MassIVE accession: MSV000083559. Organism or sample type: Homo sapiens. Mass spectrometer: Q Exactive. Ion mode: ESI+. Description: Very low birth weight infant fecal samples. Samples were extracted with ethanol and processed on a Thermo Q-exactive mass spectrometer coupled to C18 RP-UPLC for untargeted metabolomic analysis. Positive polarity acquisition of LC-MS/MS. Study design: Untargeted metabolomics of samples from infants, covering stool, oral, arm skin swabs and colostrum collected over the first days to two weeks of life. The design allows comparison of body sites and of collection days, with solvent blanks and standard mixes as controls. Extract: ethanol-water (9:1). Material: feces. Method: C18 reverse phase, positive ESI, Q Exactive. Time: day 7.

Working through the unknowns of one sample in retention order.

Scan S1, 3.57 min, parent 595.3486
above 30% of base peak:
323.2578 [C20H35O3+] 595.3483 [C32H51O10+ precursor]
5-30%:
81.0703 [C6H9+] 89.0599 [C4H9O2+] 93.0701 [C7H9+] 95.0859 [C7H11+] 97.1018 [C7H13+] 107.0857 [C8H11+] 109.1016 [C8H13+] 125.0963 [C8H13O+] 133.0864 189.1128 [C9H17O4+] 351.2152 [C20H31O5+] 407.2401
Annotation: Tentative composition C32H51O10+. This scan alone may not settle the call.

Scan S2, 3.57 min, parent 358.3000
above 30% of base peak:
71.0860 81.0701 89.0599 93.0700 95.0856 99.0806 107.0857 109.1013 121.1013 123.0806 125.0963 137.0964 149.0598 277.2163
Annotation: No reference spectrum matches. No formula scored well. Low-mass fragments fit 121.1013 C9H13+, 109.1013 C8H13+, 107.0857 C8H11+, 95.0856 C7H11+, 93.0700 C7H9+, 89.0599 C4H9O2+, 81.0701 C6H9+, 71.0860 C5H11+. Possible markers: 89.0599 (polyethylene glycol unit).

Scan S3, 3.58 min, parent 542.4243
above 30% of base peak:
89.0599 [C4H9O2+] 133.0860
5-30%:
55.0548 [C4H7+] 57.0704 [C4H9+] 69.0703 [C5H9+] 81.0702 [C6H9+] 83.0858 [C6H11+] 95.0858 [C7H11+] 97.1013 [C7H13+] 109.1014 [C8H13+] 111.1170 [C8H15+] 125.0963 [C8H13O+] 177.1126 [C8H17O4+] 327.2014 [C14H31O8+]
Annotation: Tentatively CCCCCCCCCCCOCCOCCOCCOCCOCCOCCOCCOCCO or a related isomer (C27H56O9, [M+NH4]+). Class: Organooxygen compounds. This scan alone may not settle the call.
Ranked candidates for C27H56O9 [M+NH4]+: 0.34 CCCCCCCCCCCOCCOCCOCCOCCOCCOCCOCCOCCO; 0.66 something else

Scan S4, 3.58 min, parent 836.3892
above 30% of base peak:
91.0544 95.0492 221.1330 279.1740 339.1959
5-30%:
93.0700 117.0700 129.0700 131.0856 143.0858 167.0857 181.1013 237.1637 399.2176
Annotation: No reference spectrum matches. No formula scored well. Low-mass fragments fit 143.0858 C11H11+, 131.0856 C10H11+, 129.0700 C10H9+, 117.0700 C9H9+, 93.0700 C7H9+, 91.0544 C7H7+. Possible markers: 91.0544 (benzyl or tropylium).

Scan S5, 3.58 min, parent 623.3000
above 30% of base peak:
125.0963 [C8H13O+] 209.0788 [C9H14NaO4+] 211.0943 [C9H16NaO4+] 227.1281 [C12H19O4+] 623.3021 [C30H48NaO12+ precursor]
5-30%:
81.0700 [C6H9+] 89.0598 [C4H9O2+] 95.0856 [C7H11+] 97.1013 [C7H13+] 107.0856 [C8H11+] 123.0806 [C8H11O+] 189.1121 [C9H17O4+] 435.2012 437.2175
Annotation: Tentative composition C30H48NaO12+.

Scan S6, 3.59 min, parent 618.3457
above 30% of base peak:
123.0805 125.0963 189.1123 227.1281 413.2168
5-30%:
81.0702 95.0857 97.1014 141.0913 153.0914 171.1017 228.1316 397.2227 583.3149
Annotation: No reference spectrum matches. Candidate ion formulas, none certain: C30H52NO12+ (score 0.10, explains 96%). Low-mass fragments fit 97.1014 C7H13+, 95.0857 C7H11+, 81.0702 C6H9+.

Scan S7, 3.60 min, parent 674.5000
above 30% of base peak:
89.0599 [C4H9O2+] 133.0860
5-30%:
55.0549 [C4H7+] 69.0703 [C5H9+] 81.0701 [C6H9+] 83.0857 [C6H11+] 87.0442 [C4H7O2+] 95.0857 [C7H11+] 97.1013 [C7H13+] 109.1015 [C8H13+] 111.1169 [C8H15+] 125.0962 [C8H13O+] 177.1127 [C8H17O4+] 227.1277 [C12H19O4+]
Annotation: Tentatively CCCCCCCCCCCOCCOCCOCCOCCOCCOCCOCCOCCOCCOCCOCCO or a related isomer (C33H68O12, [M+NH4]+).
Ranked candidates for C33H68O12 [M+NH4]+: 0.11 CCCCCCCCCCCOCCOCCOCCOCCOCCOCCOCCOCCOCCOCCOCCO; 0.89 something else

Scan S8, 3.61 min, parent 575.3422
above 30% of base peak:
97.1013 [C7H13+] 125.0962 [C8H13O+] 189.1123 [C9H17O4+] 227.1282 [C12H19O4+] 387.2383 [C20H35O7+]
5-30%:
55.0548 [C4H7+] 67.0547 [C5H7+] 83.0858 [C6H11+] 107.0856 [C8H11+] 153.0912 [C9H13O2+] 171.1018 [C9H15O3+] 245.1384 [C12H21O5+] 369.2277 [C20H33O6+] 415.2329 [C21H35O8+]
Annotation: Tentative composition C29H51O11+.

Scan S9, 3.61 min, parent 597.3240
above 30% of base peak:
409.2181 [C20H34NaO7+] 597.3242 [C29H50NaO11+ precursor]
5-30%:
81.0700 [C6H9+] 89.0599 [C4H9O2+] 95.0857 [C7H11+] 97.1014 [C7H13+] 107.0857 [C8H11+] 125.0962 [C8H13O+] 133.0861 183.0999 [C8H16NaO3+] 189.1124 [C9H17O4+] 211.0942 [C9H16NaO4+] 227.1281 [C12H19O4+] 437.2142 [C21H34NaO8+]
Annotation: Tentative composition C29H50NaO11+.

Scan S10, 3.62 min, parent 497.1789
above 30% of base peak:
89.0599 [C4H9O2+] 497.1786 [C25H30NaO9+ precursor]
5-30%:
69.0702 [C5H9+] 83.0857 [C6H11+] 95.0856 [C7H11+] 97.1014 [C7H13+] 109.1012 [C8H13+] 129.0524 [C4H10NaO3+] 133.0860 161.0365 233.0787 [C11H14NaO4+] 277.0681 [C12H14NaO6+] 283.1750 381.0951 [C19H18NaO7+]
Annotation: Likely formula C25H30O9 ([M+Na]+, ion C25H30NaO9+). This scan alone may not settle the call.

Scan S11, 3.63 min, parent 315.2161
above 30% of base peak:
149.0600 [C9H9O2+]
5-30%:
67.0547 [C5H7+] 81.0701 [C6H9+] 95.0857 [C7H11+] 105.0337 [C7H5O+] 109.1014 [C8H13+] 150.0633 279.2318
below 5%:
71.0859 97.1014 99.0806 [C6H11O+] 121.1013 125.0963 156.0657
Annotation: Likely formula C17H30O5 ([M+H]+, ion C17H31O5+).

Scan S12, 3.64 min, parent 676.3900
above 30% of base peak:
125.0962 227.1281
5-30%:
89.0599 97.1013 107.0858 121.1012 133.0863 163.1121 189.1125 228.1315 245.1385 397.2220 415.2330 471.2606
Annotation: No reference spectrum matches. Candidate ion formulas, none certain: C33H58NO13+ (score 0.22, explains 95%). Low-mass fragments fit 121.1012 C9H13+, 107.0858 C8H11+, 97.1013 C7H13+, 89.0599 C4H9O2+. Possible markers: 89.0599 (polyethylene glycol unit).

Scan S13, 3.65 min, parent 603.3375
above 30% of base peak:
97.1013 [C7H13+] 125.0962 [C8H13O+] 189.1123 [C9H17O4+] 227.1282 [C12H19O4+] 397.2225 [C21H33O7+] 415.2332 [C21H35O8+]
5-30%:
55.0548 [C4H7+] 67.0547 [C5H7+] 83.0858 [C6H11+] 107.0857 [C8H11+] 153.0912 [C9H13O2+] 171.1017 [C9H15O3+] 228.1313 245.1383 [C12H21O5+]
Annotation: Tentative composition C30H51O12+.

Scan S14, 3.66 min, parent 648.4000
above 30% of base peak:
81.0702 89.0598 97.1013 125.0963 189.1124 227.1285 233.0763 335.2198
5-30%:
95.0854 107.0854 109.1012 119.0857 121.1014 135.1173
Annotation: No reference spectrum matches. No formula scored well. Low-mass fragments fit 135.1173 C10H15+, 121.1014 C9H13+, 119.0857 C9H11+, 109.1012 C8H13+, 107.0854 C8H11+, 97.1013 C7H13+, 95.0854 C7H11+, 89.0598 C4H9O2+, 81.0702 C6H9+. Possible markers: 89.0598 (polyethylene glycol unit).

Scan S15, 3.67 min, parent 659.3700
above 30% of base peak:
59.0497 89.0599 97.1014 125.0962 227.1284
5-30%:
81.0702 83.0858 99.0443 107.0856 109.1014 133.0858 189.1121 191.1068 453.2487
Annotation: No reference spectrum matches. Candidate ion formulas, none certain: C37H56O8P+ (score 0.12, explains 100%). Low-mass fragments fit 109.1014 C8H13+, 107.0856 C8H11+, 97.1014 C7H13+, 89.0599 C4H9O2+, 83.0858 C6H11+, 81.0702 C6H9+, 59.0497 C3H7O+. Possible markers: 89.0599 (polyethylene glycol unit).

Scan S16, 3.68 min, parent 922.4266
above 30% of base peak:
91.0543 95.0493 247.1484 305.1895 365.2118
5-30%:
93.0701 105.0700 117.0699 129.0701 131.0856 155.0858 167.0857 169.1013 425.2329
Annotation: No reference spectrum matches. No formula scored well. Low-mass fragments fit 169.1013 C13H13+, 155.0858 C12H11+, 131.0856 C10H11+, 129.0701 C10H9+, 117.0699 C9H9+, 105.0700 C8H9+, 93.0701 C7H9+, 91.0543 C7H7+. Possible markers: 91.0543 (benzyl or tropylium).

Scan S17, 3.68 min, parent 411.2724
above 30% of base peak:
411.2726 [C23H39O6+ precursor]
5-30%:
69.0703 [C5H9+] 81.0701 [C6H9+] 89.0599 95.0857 [C7H11+] 130.0501 148.0603 180.9898 195.1227 [C8H19O5+] 269.1359
below 5%:
83.0857 [C6H11+] 97.1013 [C7H13+] 111.1170 [C8H15+] 283.1514
Annotation: Likely formula C23H38O6 ([M+H]+, ion C23H39O6+). This scan alone may not settle the call.

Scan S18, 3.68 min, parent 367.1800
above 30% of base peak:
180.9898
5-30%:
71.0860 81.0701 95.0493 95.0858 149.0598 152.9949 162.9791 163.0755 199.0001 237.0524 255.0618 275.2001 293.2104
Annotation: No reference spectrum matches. No formula scored well. Low-mass fragments fit 95.0858 C7H11+, 81.0701 C6H9+, 71.0860 C5H11+.

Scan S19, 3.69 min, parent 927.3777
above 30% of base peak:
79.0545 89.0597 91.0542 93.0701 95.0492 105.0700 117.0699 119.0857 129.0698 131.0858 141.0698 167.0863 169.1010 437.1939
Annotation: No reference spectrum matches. No formula scored well. Low-mass fragments fit 169.1010 C13H13+, 141.0698 C11H9+, 131.0858 C10H11+, 129.0698 C10H9+, 119.0857 C9H11+, 117.0699 C9H9+, 105.0700 C8H9+, 93.0701 C7H9+, 91.0542 C7H7+, 89.0597 C4H9O2+, 79.0545 C6H7+. Possible markers: 91.0542 (benzyl or tropylium), 89.0597 (polyethylene glycol unit).

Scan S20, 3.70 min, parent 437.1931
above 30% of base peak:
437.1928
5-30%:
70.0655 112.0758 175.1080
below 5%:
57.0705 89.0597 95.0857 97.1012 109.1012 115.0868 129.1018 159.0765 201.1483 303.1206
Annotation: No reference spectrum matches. Candidate ion formulas, none certain: C21H29N2O8+ (score 0.09, explains 97%). Low-mass fragments fit 159.0765 C6H11N2O3+, 115.0868 C5H11N2O+, 109.1012 C8H13+, 97.1012 C7H13+, 95.0857 C7H11+, 89.0597 C4H9O2+, 70.0655 C4H8N+, 57.0705 C4H9+. Possible markers: 70.0655 (proline immonium).

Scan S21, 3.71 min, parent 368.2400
above 30% of base peak:
81.0702 [C6H9+] 95.0857 [C7H11+] 141.0910 [C8H13O2+] 149.0600 [C9H9O2+] 151.1119 [C10H15O+] 163.0755 [C10H11O2+] 180.9900 275.2005 [C18H27O2+ loss of H8NNaO3] 293.2106
5-30%:
71.0859 [C5H11+] 107.0857 [C8H11+] 109.1014 [C8H13+] 125.0962 [C8H13O+] 177.1276 [C12H17O+]
Annotation: Tentative composition C18H35NNaO5+. Another ion of the same compound would help confirm this.

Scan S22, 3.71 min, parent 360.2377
above 30% of base peak:
95.0856 [C7H11+] 99.0805 [C6H11O+] 105.0336 [C7H5O+] 109.1013 [C8H13+] 121.0285 [C7H5O2+] 125.0962 [C8H13O+] 155.1068 [C9H15O2+] 163.0755 [C10H11O2+] 179.0704 [C10H11O3+] 189.1122 [C9H17O4+] 343.2120 [C18H31O6+ loss of NH3]
5-30%:
97.1013 [C7H13+] 137.0962 [C9H13O+] 325.2009 [C18H29O5+ loss of H2O + NH3]
Annotation: Tentative composition C18H34NO6+.

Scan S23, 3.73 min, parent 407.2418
above 30% of base peak:
407.2407 [C21H36NaO6+ precursor]
5-30%:
57.0704 [C4H9+] 69.0703 [C5H9+] 71.0860 [C5H11+] 81.0702 [C6H9+] 83.0858 [C6H11+] 95.0857 [C7H11+] 97.1013 [C7H13+] 107.0857 [C8H11+] 109.1014 [C8H13+] 123.1168 [C9H15+] 149.1327 [C11H17+] 197.1902 [C13H25O+] 355.2847
Annotation: Tentative composition C21H36NaO6+.

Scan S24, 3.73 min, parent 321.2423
above 30% of base peak:
55.0548 [C4H7+] 56.0500 81.0701 [C6H9+] 83.0494 [C5H7O+] 84.0446 95.0856 [C7H11+] 107.0857 [C8H11+] 123.1180 124.1204 125.0963 [C8H13O+] 126.0996 165.1276 [C11H17O+] 303.2321 [C20H31O2+ loss of H2O] 321.2425 [C20H33O3+ precursor]
Annotation: Likely formula C20H32O3 ([M+H]+, ion C20H33O3+).

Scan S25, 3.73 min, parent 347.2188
above 30% of base peak:
69.0702 [C5H9+] 71.0859 [C5H11+] 81.0702 [C6H9+] 83.0858 [C6H11+] 89.0599 95.0856 [C7H11+] 97.1014 [C7H13+] 109.1013 [C8H13+] 121.1012 [C9H13+] 123.1169 [C9H15+] 125.0963 [C8H13O+] 237.2209 [C16H29O+] 293.2112 [C18H29O3+ loss of CH3NaO] 313.2367
Annotation: Likely formula C19H32O4 ([M+Na]+, ion C19H32NaO4+). This scan alone may not settle the call.

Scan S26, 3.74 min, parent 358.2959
above 30% of base peak:
105.0336 [C7H5O+] 121.0285 [C7H5O2+] 163.0755 [C10H11O2+] 179.0704
5-30%:
57.0704 [C4H9+] 83.0858 [C6H11+] 111.0806 [C7H11O+] 127.1119 [C8H15O+] 175.0968 [C8H15O4+]
below 5%:
55.0548 67.0547 95.0859 109.1013 [C8H13+] 157.0863
Annotation: Tentative composition C20H40NO4+. This scan alone may not settle the call.

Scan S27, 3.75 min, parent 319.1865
above 30% of base peak:
55.0548 [C4H7+] 56.0500 [C3H6N+] 83.0494 [C5H7O+] 84.0446 [C4H6NO+] 86.0602 [C4H8NO+] 122.1091 123.1170 [C9H15+] 125.0962 [C8H13O+]
5-30%:
56.0626 83.0857 [C6H11+] 107.0856 [C8H11+] 115.0391 [C5H7O3+] 140.1198 170.1177 [C9H16NO2+]
Annotation: Likely formula C14H23NO6 ([M+NH4]+, ion C14H27N2O6+). Another ion of the same compound would help confirm this.

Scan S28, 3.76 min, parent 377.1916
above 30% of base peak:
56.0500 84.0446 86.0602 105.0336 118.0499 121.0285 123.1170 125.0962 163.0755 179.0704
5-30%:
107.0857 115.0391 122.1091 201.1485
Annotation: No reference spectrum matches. No formula scored well. Low-mass fragments fit 123.1170 C9H15+, 118.0499 C4H8NO3+, 115.0391 C5H7O3+, 107.0857 C8H11+, 86.0602 C4H8NO+, 84.0446 C4H6NO+, 56.0500 C3H6N+. Possible markers: 84.0446 (glutamate or glutamine fragment).

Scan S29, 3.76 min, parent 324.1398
above 30% of base peak:
107.0492 [C7H7O+] 123.1169 [C9H15+] 133.0649 [C9H9O+] 151.0755 [C9H11O2+] 155.0316 [C5H8NaO4+] 176.0834 [C11H12O2+•] 177.0902 [C11H13O2+] 277.1410
5-30%:
71.0859 [C5H11+] 81.0701 [C6H9+] 99.0805 [C6H11O+] 161.0599 [C10H9O2+] 185.0962 [C13H13O+] 259.1695
Annotation: Tentative composition C14H23NNaO6+.
